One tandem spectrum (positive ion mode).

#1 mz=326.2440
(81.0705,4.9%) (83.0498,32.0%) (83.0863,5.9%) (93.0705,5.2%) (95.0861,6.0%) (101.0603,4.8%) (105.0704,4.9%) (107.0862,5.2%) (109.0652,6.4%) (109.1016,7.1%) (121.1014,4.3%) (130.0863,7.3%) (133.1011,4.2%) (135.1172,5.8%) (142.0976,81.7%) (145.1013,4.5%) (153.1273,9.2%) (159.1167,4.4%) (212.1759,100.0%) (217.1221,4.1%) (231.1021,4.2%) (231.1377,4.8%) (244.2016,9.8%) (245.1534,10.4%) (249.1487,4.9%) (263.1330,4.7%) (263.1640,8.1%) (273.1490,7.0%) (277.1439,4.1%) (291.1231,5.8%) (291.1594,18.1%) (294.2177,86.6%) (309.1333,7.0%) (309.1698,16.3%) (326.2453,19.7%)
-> Ion C17H32N3O3+, likely [M+H]+ of C17H31N3O3; structure open. It comes off at 7.5 min.
Peak formulas, by exact mass: m/z 81.0705 C6H9+; m/z 83.0498 C5H7O+; m/z 83.0863 C6H11+; m/z 93.0705 C7H9+; m/z 95.0861 C7H11+; m/z 101.0603 C5H9O2+; m/z 105.0704 C8H9+; m/z 107.0862 C8H11+; m/z 109.0652 C7H9O+; m/z 109.1016 C8H13+; m/z 130.0863 C6H12NO2+; m/z 135.1172 C10H15+; m/z 142.0976 C6H12N3O+; m/z 153.1273 C10H17O+; m/z 159.1167 C12H15+; m/z 212.1759 C11H22N3O+; m/z 244.2016 C12H26N3O2+; m/z 294.2177 C16H28N3O2+; m/z 326.2453 C17H32N3O3+ (precursor)
Ranked candidates for C17H31N3O3 [M+H]+: 0.20 methyl 5-(2-amino-4,4-dibutyl-5-oxoimidazol-1-yl)pentanoate, CCCCC1(CCCC)N=C(N)N(CCCCC(=O)OC)C1=O; 0.80 something else

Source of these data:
Source given for the study: environmental samples
Mass spectrometer: Q Exactive
Preparation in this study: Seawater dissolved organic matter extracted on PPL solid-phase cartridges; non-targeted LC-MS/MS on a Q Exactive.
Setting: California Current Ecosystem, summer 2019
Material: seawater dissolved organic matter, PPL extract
Extract: PPL solid-phase extraction
Study: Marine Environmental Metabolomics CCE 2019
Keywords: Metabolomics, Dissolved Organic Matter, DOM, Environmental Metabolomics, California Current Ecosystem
